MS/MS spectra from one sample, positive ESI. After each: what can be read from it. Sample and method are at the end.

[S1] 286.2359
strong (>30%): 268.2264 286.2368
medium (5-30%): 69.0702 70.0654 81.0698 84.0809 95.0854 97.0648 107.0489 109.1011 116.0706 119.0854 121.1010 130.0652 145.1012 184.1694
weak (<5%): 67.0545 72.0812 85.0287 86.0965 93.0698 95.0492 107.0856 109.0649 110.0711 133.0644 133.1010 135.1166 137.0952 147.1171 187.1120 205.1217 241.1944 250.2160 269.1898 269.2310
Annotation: Ion formula probably C16H32NO3+. This scan alone may not settle the call. (p = 0.86). Elutes at 172 s.
Annotated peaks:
  m/z 67.0545 C5H7+
  m/z 69.0702 C5H9+
  m/z 70.0654 C4H8N+
  m/z 72.0812 C4H10N+
  m/z 81.0698 C6H9+
  m/z 84.0809 C5H10N+
  m/z 85.0287 C4H5O2+
  m/z 86.0965 C5H12N+
  m/z 93.0698 C7H9+
  m/z 95.0492 C6H7O+
  m/z 95.0854 C7H11+
  m/z 97.0648 C6H9O+
  m/z 107.0489 C7H7O+
  m/z 107.0856 C8H11+
  m/z 109.0649 C7H9O+
  m/z 109.1011 C8H13+
  m/z 116.0706 C5H10NO2+
  m/z 119.0854 C9H11+
  m/z 121.1010 C9H13+
  m/z 133.0644 C9H9O+
  m/z 133.1010 C10H13+
  m/z 135.1166 C10H15+
  m/z 137.0952 C9H13O+
  m/z 145.1012 C11H13+
  m/z 147.1171 C11H15+
  m/z 184.1694 C11H22NO+
  m/z 250.2160 C16H28NO+ (2 H2O lost)
  m/z 268.2264 C16H30NO2+ (H2O lost)
  m/z 286.2368 precursor

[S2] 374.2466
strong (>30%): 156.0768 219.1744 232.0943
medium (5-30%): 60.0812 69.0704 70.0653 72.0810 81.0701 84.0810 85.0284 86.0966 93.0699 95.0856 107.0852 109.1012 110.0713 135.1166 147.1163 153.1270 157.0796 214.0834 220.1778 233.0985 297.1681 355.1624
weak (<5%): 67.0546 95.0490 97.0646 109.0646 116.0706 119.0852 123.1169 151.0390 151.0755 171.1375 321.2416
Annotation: Fragments with one fitting formula: 147.1163 C11H15+, 135.1166 C10H15+, 109.1012 C8H13+, 107.0852 C8H11+, 95.0856 C7H11+, 93.0699 C7H9+, 86.0966 C5H12N+, 85.0284 C4H5O2+, 84.0810 C5H10N+, 81.0701 C6H9+, 72.0810 C4H10N+, 70.0653 C4H8N+, 69.0704 C5H9+, 60.0812 C3H10N+. Formula: undetermined. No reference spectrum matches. Elutes at 173 s.

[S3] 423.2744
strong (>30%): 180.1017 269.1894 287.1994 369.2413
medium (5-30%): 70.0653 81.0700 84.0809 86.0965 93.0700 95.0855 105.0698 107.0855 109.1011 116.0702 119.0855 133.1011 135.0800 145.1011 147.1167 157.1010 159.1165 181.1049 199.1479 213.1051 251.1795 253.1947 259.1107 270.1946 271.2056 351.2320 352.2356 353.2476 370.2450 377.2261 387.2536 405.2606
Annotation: Neutral losses: 2 H2O to 387.2536, 3 H2O to 369.2413. Fragments with one fitting formula: 159.1165 C12H15+, 157.1010 C12H13+, 147.1167 C11H15+, 145.1011 C11H13+, 133.1011 C10H13+, 119.0855 C9H11+, 116.0702 C5H10NO2+, 109.1011 C8H13+, 107.0855 C8H11+, 105.0698 C8H9+, 95.0855 C7H11+, 93.0700 C7H9+, 86.0965 C5H12N+, 84.0809 C5H10N+, 81.0700 C6H9+, 70.0653 C4H8N+. Commonly read as 84.0809 (lysine or pipecolate immonium), though other structures fit. Formula: undetermined. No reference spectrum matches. Elutes at 173 s.

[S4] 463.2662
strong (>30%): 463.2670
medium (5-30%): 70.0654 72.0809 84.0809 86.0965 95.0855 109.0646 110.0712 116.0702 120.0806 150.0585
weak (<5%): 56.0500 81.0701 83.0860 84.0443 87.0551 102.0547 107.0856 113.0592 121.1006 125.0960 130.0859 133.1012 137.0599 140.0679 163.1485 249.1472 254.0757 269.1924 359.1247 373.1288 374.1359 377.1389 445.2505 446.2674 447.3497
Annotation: Fragments with one fitting formula: 163.1485 C12H19+, 133.1012 C10H13+, 121.1006 C9H13+, 120.0806 C8H10N+, 116.0702 C5H10NO2+, 107.0856 C8H11+, 102.0547 C4H8NO2+, 95.0855 C7H11+, 87.0551 C3H7N2O+, 86.0965 C5H12N+, 84.0809 C5H10N+, 84.0443 C4H6NO+, 83.0860 C6H11+, 81.0701 C6H9+, 72.0809 C4H10N+, 70.0654 C4H8N+, 56.0500 C3H6N+. Commonly read as 120.0806 (phenylalanine immonium), 86.0965 (leucine or isoleucine immonium), 84.0809 (lysine or pipecolate immonium), though other structures fit. Formula: undetermined. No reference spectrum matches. Elutes at 173 s.

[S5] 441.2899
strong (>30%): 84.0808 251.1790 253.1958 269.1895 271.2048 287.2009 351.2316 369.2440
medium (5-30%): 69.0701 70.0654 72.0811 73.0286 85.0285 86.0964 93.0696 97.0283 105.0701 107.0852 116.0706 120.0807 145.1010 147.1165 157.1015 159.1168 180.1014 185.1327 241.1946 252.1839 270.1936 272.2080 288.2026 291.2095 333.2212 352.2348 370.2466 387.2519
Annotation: Fragments with one fitting formula: 159.1168 C12H15+, 157.1015 C12H13+, 147.1165 C11H15+, 145.1010 C11H13+, 120.0807 C8H10N+, 116.0706 C5H10NO2+, 107.0852 C8H11+, 105.0701 C8H9+, 93.0696 C7H9+, 86.0964 C5H12N+, 85.0285 C4H5O2+, 84.0808 C5H10N+, 73.0286 C3H5O2+, 72.0811 C4H10N+, 70.0654 C4H8N+, 69.0701 C5H9+. Commonly read as 120.0807 (phenylalanine immonium), 86.0964 (leucine or isoleucine immonium), 84.0808 (lysine or pipecolate immonium), though other structures fit. Formula: undetermined. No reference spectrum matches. Elutes at 174 s.

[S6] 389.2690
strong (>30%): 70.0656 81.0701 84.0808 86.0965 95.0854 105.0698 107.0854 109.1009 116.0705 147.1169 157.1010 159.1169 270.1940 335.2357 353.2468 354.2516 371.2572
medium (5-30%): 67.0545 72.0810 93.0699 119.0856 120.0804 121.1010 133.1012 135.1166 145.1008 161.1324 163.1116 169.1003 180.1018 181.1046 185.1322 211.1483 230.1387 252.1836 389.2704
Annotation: Neutral losses: H2O to 371.2572, 2 H2O to 353.2468. Fragments with one fitting formula: 169.1003 C13H13+, 161.1324 C12H17+, 159.1169 C12H15+, 157.1010 C12H13+, 147.1169 C11H15+, 145.1008 C11H13+, 135.1166 C10H15+, 133.1012 C10H13+, 121.1010 C9H13+, 120.0804 C8H10N+, 119.0856 C9H11+, 116.0705 C5H10NO2+, 109.1009 C8H13+, 107.0854 C8H11+, 105.0698 C8H9+, 95.0854 C7H11+, 93.0699 C7H9+, 86.0965 C5H12N+, 84.0808 C5H10N+, 81.0701 C6H9+, 72.0810 C4H10N+, 70.0656 C4H8N+, 67.0545 C5H7+. Commonly read as 120.0804 (phenylalanine immonium), 86.0965 (leucine or isoleucine immonium), 84.0808 (lysine or pipecolate immonium), though other structures fit. Formula: undetermined. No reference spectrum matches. Elutes at 174 s.

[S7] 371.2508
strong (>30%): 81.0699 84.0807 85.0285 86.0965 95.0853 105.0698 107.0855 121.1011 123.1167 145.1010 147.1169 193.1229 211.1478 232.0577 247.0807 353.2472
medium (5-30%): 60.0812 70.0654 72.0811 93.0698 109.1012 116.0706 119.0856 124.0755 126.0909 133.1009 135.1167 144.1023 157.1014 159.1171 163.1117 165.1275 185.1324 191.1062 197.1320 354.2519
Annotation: Fragments with one fitting formula: 159.1171 C12H15+, 157.1014 C12H13+, 147.1169 C11H15+, 145.1010 C11H13+, 144.1023 C7H14NO2+, 135.1167 C10H15+, 133.1009 C10H13+, 123.1167 C9H15+, 121.1011 C9H13+, 119.0856 C9H11+, 116.0706 C5H10NO2+, 109.1012 C8H13+, 107.0855 C8H11+, 105.0698 C8H9+, 95.0853 C7H11+, 93.0698 C7H9+, 86.0965 C5H12N+, 85.0285 C4H5O2+, 84.0807 C5H10N+, 81.0699 C6H9+, 72.0811 C4H10N+, 70.0654 C4H8N+, 60.0812 C3H10N+. Commonly read as 86.0965 (leucine or isoleucine immonium), 85.0285 (the acylcarnitine marker), 84.0807 (lysine or pipecolate immonium), though other structures fit. Formula: undetermined. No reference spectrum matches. Elutes at 175 s.

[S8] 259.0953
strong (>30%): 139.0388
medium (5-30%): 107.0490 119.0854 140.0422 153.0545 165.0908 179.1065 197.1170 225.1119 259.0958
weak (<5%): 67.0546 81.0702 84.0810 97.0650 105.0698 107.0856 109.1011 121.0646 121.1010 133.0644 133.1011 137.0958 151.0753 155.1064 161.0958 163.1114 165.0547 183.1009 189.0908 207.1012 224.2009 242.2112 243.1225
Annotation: C15H15O4+; most likely C15H14O4 as [M+H]+. No structure assigned. (p = 0.85). Elutes at 178 s.
Annotated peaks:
  m/z 107.0490 C7H7O+
  m/z 119.0854 C9H11+
  m/z 139.0388 C7H7O3+
  m/z 153.0545 C8H9O3+
  m/z 259.0958 precursor
Ranked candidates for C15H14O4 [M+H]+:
  Apigeniflavan, Oc1ccc(C2CCc3c(O)cc(O)cc3O2)cc1, p=13%
  5'-Hydroxyequol, Oc1ccc(C2COc3cc(O)cc(O)c3C2)cc1, p=11%
  something else, p=76%

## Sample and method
Source: Mus musculus
Mass spectrometer: Q Exactive
Material: feces
Method: C18 UHPLC, Q Exactive, positive mode
Strain: C57BL/6N
Study: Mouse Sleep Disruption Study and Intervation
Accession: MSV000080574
